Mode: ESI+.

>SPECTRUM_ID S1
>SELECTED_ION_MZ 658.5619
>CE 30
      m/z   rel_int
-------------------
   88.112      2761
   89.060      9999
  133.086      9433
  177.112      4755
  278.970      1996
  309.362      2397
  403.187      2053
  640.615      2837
The ion is C38H76NO7+. A better scan would help confirm this. The spectrum may be mixed. Elutes at 16.3 min.

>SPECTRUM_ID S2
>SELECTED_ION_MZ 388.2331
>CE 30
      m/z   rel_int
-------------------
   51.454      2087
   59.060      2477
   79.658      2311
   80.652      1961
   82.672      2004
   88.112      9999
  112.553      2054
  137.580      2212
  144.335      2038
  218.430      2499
Best ion formula, uncertain: C19H34NO7+. Another ion of the same compound would help confirm this. Some main peaks are unassigned, so the spectrum may be mixed. The spectrum may be mixed. Elutes at 16.3 min.

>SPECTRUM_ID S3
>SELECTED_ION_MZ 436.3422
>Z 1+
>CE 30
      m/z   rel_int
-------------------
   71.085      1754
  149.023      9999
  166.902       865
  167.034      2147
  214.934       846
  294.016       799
Ion C26H46NO4+, likely [M+NH4]+ of C26H42O4; structure open. Elutes at 16.3 min.
Peak formulas, by exact mass: 167.034 = C8H7O4+; 149.023 = C8H5O3+; 71.085 = C5H11+
Chance of each structure for C26H42O4 [M+NH4]+: Dinonyl phthalate, CCCCCCCCCOC(=O)c1ccccc1C(=O)OCCCCCCCCC, p=0.11; Octyl decyl phthalate, CCCCCCCCCCOC(=O)c1ccccc1C(=O)OCCCCCCCC, p=0.05; 1-O-heptyl 2-O-undecyl benzene-1,2-dicarboxylate, CCCCCCCCCCCOC(=O)c1ccccc1C(=O)OCCCCCCC, p=0.04; bis(2-ethylheptyl) benzene-1,2-dicarboxylate, CCCCCC(CC)COC(=O)c1ccccc1C(=O)OCC(CC)CCCCC, p=0.03; not listed, p=0.77

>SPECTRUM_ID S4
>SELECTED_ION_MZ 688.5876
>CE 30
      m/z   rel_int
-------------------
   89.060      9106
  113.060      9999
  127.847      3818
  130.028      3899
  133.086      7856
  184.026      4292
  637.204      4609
The ion is C43H78NO5+. A better scan would help confirm this. Elutes at 16.3 min.
Peak formulas, by exact mass: 113.060 = C6H9O2+

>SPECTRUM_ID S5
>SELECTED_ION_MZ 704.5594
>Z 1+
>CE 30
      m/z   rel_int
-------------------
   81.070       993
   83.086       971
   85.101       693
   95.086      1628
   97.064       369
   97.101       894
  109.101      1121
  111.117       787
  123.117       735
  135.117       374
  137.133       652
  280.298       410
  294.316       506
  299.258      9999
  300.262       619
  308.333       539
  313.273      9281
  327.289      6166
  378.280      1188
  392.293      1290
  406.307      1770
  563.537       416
A weak lead: PE O-34:1, C39H78NO7P, [M+H]+. Elutes at 16.3 min.
Peak formulas, by exact mass: 406.307 = C21H45NO4P+; 327.289 = C20H39O3+; 313.273 = C19H37O3+; 299.258 = C18H35O3+; 294.316 = C20H40N+; 137.133 = C10H17+; 123.117 = C9H15+; 111.117 = C8H15+; 109.101 = C8H13+; 97.101 = C7H13+; 95.086 = C7H11+; 85.101 = C6H13+; 83.086 = C6H11+; 81.070 = C6H9+

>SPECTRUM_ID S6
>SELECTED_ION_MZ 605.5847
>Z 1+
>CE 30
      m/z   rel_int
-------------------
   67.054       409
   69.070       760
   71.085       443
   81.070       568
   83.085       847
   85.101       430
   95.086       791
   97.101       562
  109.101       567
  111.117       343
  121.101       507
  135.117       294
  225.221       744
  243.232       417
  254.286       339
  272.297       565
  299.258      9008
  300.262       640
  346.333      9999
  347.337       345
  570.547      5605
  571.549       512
Precursor loses H2O + NH3 to 570.547. Fragments with one fitting formula: 121.101 C9H13+, 109.101 C8H13+, 97.101 C7H13+, 95.086 C7H11+, 83.085 C6H11+, 81.070 C6H9+, 69.070 C5H9+. Elutes at 16.3 min.

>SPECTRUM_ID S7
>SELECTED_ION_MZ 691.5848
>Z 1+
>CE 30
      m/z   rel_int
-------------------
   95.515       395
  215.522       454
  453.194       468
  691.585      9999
Best ion formula, uncertain: C41H80NaO6+. Another ion of the same compound would help confirm this. Elutes at 16.3 min.

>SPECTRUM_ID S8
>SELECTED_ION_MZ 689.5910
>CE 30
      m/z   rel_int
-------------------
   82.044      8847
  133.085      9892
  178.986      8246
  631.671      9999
Best ion formula, uncertain: C43H78NO5+. What was isolated is the M+1 isotope of that ion. Elutes at 16.3 min.

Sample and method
Sample origin: Caenorhabditis elegans
Acquired on: Thermo Orbitrap ID-X Tribrid
Study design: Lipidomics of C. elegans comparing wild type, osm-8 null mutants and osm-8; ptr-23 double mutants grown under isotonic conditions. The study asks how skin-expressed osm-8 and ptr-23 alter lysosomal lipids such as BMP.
Sample: genotype: wild type; time: day 1 adult; medium: NGM plates with OP50, 51 mM NaCl; method: positive mode lipidomics, C18; material: whole worms (day 1 adults)
Study: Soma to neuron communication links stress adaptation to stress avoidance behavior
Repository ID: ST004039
